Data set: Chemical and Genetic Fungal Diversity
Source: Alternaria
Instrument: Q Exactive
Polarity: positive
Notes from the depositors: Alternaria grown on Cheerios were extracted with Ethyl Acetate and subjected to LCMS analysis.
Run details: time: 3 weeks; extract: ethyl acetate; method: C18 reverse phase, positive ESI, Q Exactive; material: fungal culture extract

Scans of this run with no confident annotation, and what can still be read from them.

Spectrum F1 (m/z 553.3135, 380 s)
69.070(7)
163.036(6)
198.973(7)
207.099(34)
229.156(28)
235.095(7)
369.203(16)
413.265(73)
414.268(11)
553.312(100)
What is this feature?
Fragments with one fitting formula: 69.070 C5H9+.

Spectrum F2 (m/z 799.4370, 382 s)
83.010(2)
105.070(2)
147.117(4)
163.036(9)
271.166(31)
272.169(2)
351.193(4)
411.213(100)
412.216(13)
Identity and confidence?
Likely formula C23H32O5 ([2M+Na]+, ion C46H64NaO10+). Likely class: Prenol lipids. Another ion of the same compound would help confirm this.
Peak assignments: 163.036: C7H8NaO3+ | 271.166: C16H24NaO2+ | 411.213: C23H32NaO5+

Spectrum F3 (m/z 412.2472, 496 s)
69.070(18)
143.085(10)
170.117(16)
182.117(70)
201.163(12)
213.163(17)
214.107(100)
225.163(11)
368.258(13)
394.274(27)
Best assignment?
Ion formula probably C25H34NO4+.
Peak assignments: 69.070: C5H9+ | 143.085: C11H11+ | 170.117: C9H16NO2+ | 182.117: C10H16NO2+ | 201.163: C15H21+ | 213.163: C16H21+ | 214.107: C10H16NO4+ | 225.163: C17H21+ | 368.258: C24H34NO2+ (loss of CO2)
